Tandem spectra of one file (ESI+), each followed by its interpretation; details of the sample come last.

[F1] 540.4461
• Mz 133.085 Int 100
• Mz 327.200 Int 77 "C14H31O8+"
• Mz 256.263 Int 64 "C16H34NO+"
• Mz 311.294 Int 56
• Mz 284.292 Int 41 "C18H38NO+"
• Mz 283.264 Int 36
• Mz 282.280 Int 27
• Mz 177.111 Int 20
• Mz 239.146 Int 17
• Mz 281.296 Int 14
• Mz 312.298 Int 14
• Mz 328.200 Int 13
• Mz 283.169 Int 13
• Mz 257.263 Int 12
Identity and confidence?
Tentative composition C28H62NO8+. This scan alone may not settle the call. (p = 0.73). It comes off at 9.8 min.

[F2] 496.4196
• Mz 133.085 Int 100
• Mz 283.177 Int 69
• Mz 177.112 Int 30
• Mz 195.123 Int 21 "C8H19O5+"
• Mz 239.149 Int 20 "C10H23O6+"
• Mz 284.176 Int 15
• Mz 119.012 Int 8
• Mz 437.191 Int 7
• Mz 365.178 Int 7
• Mz 309.106 Int 6
• Mz 336.178 Int 6
• Mz 195.096 Int 6
• Mz 494.550 Int 6
• Mz 229.168 Int 6
Which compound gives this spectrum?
Tentative composition C26H58NO7+. This scan alone may not settle the call. (p = 0.79). It comes off at 9.9 min.
Chance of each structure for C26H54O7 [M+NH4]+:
  0.28 3,6,9,12,15,18-Hexaoxadotriacontan-1-ol, CCCCCCCCCCCCCCOCCOCCOCCOCCOCCOCCO
  0.72 something else

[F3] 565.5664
• Mz 282.278 Int 100 "C18H36NO+"
• Mz 310.310 Int 79 "C20H40NO+"
• Mz 327.337 Int 27 "C20H43N2O+"
• Mz 311.315 Int 21
• Mz 299.302 Int 18
• Mz 283.281 Int 17
• Mz 309.325 Int 17 "C20H41N2+"
• Mz 281.298 Int 16
• Mz 312.315 Int 5
• Mz 328.340 Int 4
• Mz 300.299 Int 4
• Mz 284.290 Int 3
• Mz 495.253 Int 3
• Mz 563.184 Int 3
Annotation?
[M+H]+ of C36H72N2O2; probably N-[2-(hexadecanoylamino)ethyl]octadecanamide, CCCCCCCCCCCCCCCCCC(=O)NCCNC(=O)CCCCCCCCCCCCCCC or a near isomer. (p = 0.72). It comes off at 10.0 min.
Chance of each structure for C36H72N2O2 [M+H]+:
  0.72 N-[2-(hexadecanoylamino)ethyl]octadecanamide, CCCCCCCCCCCCCCCCCC(=O)NCCNC(=O)CCCCCCCCCCCCCCC
  0.28 something else

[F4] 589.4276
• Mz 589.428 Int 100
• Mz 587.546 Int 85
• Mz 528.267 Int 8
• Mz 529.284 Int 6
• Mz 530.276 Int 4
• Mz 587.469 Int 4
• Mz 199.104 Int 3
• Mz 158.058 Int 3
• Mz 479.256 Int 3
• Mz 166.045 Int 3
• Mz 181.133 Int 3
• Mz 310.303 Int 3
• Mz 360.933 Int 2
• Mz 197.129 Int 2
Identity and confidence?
Tentative composition C30H62NaO9+. This ion alone may not settle the call. It comes off at 10.0 min.

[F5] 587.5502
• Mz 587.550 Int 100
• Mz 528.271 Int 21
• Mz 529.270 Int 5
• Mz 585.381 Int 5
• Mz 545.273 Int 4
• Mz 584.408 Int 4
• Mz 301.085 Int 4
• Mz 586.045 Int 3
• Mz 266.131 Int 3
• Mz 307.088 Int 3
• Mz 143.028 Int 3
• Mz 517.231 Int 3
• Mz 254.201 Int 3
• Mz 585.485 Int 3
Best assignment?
Composition C36H72N2NaO2+; not identified further. This ion alone may not settle the call. It comes off at 10.0 min.

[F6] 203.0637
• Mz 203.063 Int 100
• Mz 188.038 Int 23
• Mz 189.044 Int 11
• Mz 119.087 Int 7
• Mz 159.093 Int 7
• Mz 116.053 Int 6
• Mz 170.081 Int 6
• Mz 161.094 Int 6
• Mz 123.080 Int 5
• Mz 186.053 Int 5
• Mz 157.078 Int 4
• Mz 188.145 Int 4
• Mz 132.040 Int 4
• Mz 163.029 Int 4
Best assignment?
Tentative composition C11H11N2S+. It comes off at 10.0 min.

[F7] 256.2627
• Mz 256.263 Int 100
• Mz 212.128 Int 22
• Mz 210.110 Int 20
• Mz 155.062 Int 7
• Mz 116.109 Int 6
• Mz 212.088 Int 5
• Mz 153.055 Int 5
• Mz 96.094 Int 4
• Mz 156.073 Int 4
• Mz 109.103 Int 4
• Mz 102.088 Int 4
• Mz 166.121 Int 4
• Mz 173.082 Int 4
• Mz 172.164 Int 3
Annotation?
Tentative composition C16H34NO+. This scan alone may not settle the call. It comes off at 10.1 min.

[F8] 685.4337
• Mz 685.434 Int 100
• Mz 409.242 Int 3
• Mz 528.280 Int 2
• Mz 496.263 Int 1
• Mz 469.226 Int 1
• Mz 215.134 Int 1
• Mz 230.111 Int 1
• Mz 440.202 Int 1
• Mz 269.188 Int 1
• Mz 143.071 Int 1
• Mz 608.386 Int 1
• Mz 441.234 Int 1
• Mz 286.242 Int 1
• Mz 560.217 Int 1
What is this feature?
Tentative composition C42H63NaO4P+. This ion alone may not settle the call. It comes off at 10.2 min.

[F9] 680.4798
• Mz 495.264 Int 100 "C30H40O4P+ (loss of C12H27N)"
• Mz 551.326 Int 77 "C34H48O4P+ (loss of C8H19N)"
• Mz 607.390 Int 52 "C38H56O4P+ (loss of C4H11N)"
• Mz 496.273 Int 31 "C30H41O4P+•"
• Mz 663.466 Int 26
• Mz 439.198 Int 23
• Mz 608.382 Int 23 "C37H55NO4P+ (loss of C5H12)"
• Mz 552.338 Int 20
• Mz 664.451 Int 14 "C41H63NO4P+ (loss of CH4)"
• Mz 409.245 Int 12
• Mz 609.406 Int 8 "C38H58O4P+ (loss of C4H9N)"
• Mz 528.274 Int 8
• Mz 215.145 Int 8
• Mz 495.180 Int 8
What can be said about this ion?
Tentative composition C42H67NO4P+. (p = 0.75). It comes off at 10.2 min.

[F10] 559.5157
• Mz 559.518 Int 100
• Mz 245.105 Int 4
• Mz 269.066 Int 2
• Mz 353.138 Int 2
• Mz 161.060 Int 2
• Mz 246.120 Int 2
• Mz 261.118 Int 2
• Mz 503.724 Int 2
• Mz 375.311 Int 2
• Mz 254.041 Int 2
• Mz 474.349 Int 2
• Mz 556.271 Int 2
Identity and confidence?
Composition C34H68N2NaO2+; not identified further. This ion alone may not settle the call. It comes off at 10.4 min.

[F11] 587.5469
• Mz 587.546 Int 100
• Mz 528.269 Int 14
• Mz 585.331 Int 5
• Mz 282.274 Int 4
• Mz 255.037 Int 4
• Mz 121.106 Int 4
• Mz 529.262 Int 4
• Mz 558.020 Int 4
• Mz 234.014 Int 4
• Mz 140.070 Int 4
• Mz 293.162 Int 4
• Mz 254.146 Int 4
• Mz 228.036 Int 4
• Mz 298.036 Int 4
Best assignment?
Composition C36H72N2NaO2+; not identified further. This ion alone may not settle the call. It comes off at 10.5 min.

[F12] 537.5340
• Mz 282.278 Int 100 "C18H36NO+"
• Mz 283.282 Int 22
• Mz 281.294 Int 16 "C18H37N2+"
• Mz 299.304 Int 14 "C18H39N2O+"
• Mz 284.285 Int 2
Identity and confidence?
Tentatively N-[2-(hexadecanoylamino)ethyl]hexadecanamide, CCCCCCCCCCCCCCCC(=O)NCCNC(=O)CCCCCCCCCCCCCCC or a related isomer (C34H68N2O2, [M+H]+). Class: Fatty Acyls. (p = 0.68). It comes off at 10.5 min.
Chance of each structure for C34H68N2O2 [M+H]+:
  0.68 N-[2-(hexadecanoylamino)ethyl]hexadecanamide, CCCCCCCCCCCCCCCC(=O)NCCNC(=O)CCCCCCCCCCCCCCC
  0.32 something else

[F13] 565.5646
• Mz 282.278 Int 100 "C18H36NO+"
• Mz 310.308 Int 78 "C20H40NO+"
• Mz 311.315 Int 21
• Mz 283.279 Int 16
• Mz 309.329 Int 16
• Mz 284.290 Int 13
• Mz 281.296 Int 12 "C18H37N2+"
• Mz 299.304 Int 11 "C18H39N2O+"
• Mz 312.320 Int 11
• Mz 327.329 Int 10
• Mz 300.311 Int 6
• Mz 330.335 Int 5 "C20H44NO2+"
• Mz 563.364 Int 4
• Mz 323.053 Int 4
Which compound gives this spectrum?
[M+H]+ of C36H72N2O2; probably N-[2-(hexadecanoylamino)ethyl]octadecanamide, CCCCCCCCCCCCCCCCCC(=O)NCCNC(=O)CCCCCCCCCCCCCCC or a near isomer. (p = 0.71). It comes off at 10.5 min.
Chance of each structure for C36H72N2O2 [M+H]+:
  0.71 N-[2-(hexadecanoylamino)ethyl]octadecanamide, CCCCCCCCCCCCCCCCCC(=O)NCCNC(=O)CCCCCCCCCCCCCCC
  0.29 something else

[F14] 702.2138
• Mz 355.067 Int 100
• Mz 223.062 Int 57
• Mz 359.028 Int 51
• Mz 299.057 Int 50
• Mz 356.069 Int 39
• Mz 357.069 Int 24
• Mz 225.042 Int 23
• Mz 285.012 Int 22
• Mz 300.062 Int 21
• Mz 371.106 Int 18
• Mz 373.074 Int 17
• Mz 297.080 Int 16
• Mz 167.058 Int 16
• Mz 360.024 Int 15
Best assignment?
Likely siloxane background ion. (p = 0.95). It comes off at 10.6 min.

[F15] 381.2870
• Mz 381.287 Int 100 "precursor"
• Mz 336.226 Int 62 "C18H30N3O3+ (loss of C2H7N)"
• Mz 291.167 Int 51
• Mz 234.112 Int 28
• Mz 112.073 Int 28
• Mz 279.168 Int 18 "C15H23N2O3+ (loss of C5H14N2)"
• Mz 236.126 Int 17
• Mz 126.087 Int 17
• Mz 180.102 Int 17 "C10H14NO2+"
• Mz 157.135 Int 12
• Mz 292.178 Int 12 "C16H24N2O3+•"
• Mz 308.222 Int 11 "C18H30NO3+ (loss of C2H7N3)"
• Mz 263.139 Int 10
• Mz 225.156 Int 9
What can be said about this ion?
Likely formula C20H36N4O3 ([M+H]+, ion C20H37N4O3+). (p = 0.81). It comes off at 10.7 min.
Chance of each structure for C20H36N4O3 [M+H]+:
  0.11 CCCCN1C(=O)C(CC(=O)NCCCN(C)C)CC(C(=O)N(C)C)=C1C
  0.89 something else

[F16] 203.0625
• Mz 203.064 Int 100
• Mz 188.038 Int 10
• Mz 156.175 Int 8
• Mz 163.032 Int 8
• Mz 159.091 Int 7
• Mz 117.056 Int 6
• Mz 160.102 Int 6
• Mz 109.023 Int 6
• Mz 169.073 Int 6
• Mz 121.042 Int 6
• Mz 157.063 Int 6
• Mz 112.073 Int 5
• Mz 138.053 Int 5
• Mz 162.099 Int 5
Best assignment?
Composition C11H11N2S+; not identified further. This scan alone may not settle the call. It comes off at 10.8 min.

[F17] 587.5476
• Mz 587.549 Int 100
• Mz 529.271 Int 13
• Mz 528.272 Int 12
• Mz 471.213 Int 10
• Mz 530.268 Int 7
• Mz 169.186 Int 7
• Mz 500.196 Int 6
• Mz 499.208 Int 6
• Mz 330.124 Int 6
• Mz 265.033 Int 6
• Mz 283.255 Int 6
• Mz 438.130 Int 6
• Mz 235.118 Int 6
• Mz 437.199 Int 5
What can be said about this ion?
Composition C36H72N2NaO2+; not identified further. This ion alone may not settle the call. It comes off at 11.1 min.

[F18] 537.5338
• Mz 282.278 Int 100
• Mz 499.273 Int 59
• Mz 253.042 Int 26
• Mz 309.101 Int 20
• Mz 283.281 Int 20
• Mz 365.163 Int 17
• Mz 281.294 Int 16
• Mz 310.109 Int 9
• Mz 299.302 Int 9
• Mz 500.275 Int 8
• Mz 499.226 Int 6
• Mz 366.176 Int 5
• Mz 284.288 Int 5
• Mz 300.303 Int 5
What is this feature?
[M+H]+ of C34H68N2O2; probably N-[2-(hexadecanoylamino)ethyl]hexadecanamide, CCCCCCCCCCCCCCCC(=O)NCCNC(=O)CCCCCCCCCCCCCCC or a near isomer. It comes off at 11.2 min.

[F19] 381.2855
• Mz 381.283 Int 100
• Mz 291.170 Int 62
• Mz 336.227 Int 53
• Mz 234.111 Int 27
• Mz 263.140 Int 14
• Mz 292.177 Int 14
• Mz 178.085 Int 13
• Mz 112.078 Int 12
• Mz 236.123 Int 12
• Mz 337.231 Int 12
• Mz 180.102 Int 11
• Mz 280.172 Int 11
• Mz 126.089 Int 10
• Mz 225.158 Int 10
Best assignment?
Likely formula C20H36N4O3 ([M+H]+, ion C20H37N4O3+). It comes off at 11.2 min.

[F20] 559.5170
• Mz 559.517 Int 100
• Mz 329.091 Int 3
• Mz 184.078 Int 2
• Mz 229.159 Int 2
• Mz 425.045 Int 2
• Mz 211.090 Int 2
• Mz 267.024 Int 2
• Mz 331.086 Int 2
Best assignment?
Composition C34H68N2NaO2+; not identified further. This ion alone may not settle the call. It comes off at 11.2 min.

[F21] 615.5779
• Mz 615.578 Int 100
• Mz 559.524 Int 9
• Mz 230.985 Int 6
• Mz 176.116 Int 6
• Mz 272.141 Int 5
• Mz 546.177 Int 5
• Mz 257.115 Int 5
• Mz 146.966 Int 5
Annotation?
Tentative composition C38H76N2NaO2+. This ion alone may not settle the call. It comes off at 11.5 min.

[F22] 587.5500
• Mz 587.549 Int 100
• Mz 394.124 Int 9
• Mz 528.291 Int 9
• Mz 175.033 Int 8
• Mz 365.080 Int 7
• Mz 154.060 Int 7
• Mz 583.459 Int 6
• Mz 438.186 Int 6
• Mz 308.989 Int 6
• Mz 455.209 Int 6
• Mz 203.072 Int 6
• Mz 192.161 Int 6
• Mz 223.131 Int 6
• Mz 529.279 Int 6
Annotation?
Tentative composition C36H72N2NaO2+. This ion alone may not settle the call. It comes off at 11.6 min.

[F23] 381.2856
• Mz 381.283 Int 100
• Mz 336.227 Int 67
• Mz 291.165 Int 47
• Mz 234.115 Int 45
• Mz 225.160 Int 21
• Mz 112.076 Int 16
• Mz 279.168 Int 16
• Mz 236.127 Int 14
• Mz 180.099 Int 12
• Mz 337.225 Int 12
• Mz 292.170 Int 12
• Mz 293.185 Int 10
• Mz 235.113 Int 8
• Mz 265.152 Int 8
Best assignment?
Likely formula C20H36N4O3 ([M+H]+, ion C20H37N4O3+). It comes off at 11.8 min.

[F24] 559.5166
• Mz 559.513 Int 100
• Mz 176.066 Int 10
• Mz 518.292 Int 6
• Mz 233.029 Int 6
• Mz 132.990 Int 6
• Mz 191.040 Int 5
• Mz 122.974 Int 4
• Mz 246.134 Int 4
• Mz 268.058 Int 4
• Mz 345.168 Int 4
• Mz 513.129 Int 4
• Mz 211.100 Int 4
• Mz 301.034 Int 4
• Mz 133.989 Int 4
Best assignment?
Tentative composition C34H68N2NaO2+. This ion alone may not settle the call. It comes off at 11.8 min.

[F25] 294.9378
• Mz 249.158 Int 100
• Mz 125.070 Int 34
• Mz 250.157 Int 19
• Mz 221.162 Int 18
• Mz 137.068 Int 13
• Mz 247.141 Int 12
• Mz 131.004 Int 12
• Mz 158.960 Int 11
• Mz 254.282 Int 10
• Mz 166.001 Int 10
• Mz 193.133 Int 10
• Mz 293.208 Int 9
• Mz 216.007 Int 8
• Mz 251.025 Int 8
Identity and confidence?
Formula: undetermined. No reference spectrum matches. It comes off at 12.1 min.

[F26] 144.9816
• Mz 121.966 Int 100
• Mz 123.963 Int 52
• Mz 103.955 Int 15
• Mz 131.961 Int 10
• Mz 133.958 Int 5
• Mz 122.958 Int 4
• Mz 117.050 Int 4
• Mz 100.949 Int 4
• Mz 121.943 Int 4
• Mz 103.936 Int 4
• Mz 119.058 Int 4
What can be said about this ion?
Likely inorganic or metal-containing ion. (p = 0.80). It comes off at 13.1 min.

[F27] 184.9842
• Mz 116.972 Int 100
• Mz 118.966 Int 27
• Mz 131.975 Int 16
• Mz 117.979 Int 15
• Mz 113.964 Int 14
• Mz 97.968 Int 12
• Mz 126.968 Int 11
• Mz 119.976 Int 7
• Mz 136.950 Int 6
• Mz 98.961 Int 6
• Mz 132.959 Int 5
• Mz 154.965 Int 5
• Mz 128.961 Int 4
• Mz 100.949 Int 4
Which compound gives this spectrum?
Likely inorganic or metal-containing ion. (p = 0.80). It comes off at 13.1 min.

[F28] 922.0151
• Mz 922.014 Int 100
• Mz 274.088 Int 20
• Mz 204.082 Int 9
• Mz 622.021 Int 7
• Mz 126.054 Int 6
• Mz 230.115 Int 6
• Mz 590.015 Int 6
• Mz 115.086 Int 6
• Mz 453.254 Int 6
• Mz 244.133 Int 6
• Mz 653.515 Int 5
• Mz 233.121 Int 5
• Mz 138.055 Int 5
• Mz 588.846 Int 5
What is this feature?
Low-mass fragments fit 138.055 C7H8NO2+, 115.086 C5H11N2O+. Formula: undetermined. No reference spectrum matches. It comes off at 13.3 min.

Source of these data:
Organism: Cutibacterium acnes and Staphylococcus aureus
MS platform: maXis
Preparation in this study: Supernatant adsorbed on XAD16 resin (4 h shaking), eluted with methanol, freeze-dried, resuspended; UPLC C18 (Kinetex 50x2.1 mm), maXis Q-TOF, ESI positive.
Material: culture supernatant XAD16 extract
Treatment: coculture
Strain: KPA171202 and JE2
Medium: BHI liquid medium
Setting: anaerobic culture
Method: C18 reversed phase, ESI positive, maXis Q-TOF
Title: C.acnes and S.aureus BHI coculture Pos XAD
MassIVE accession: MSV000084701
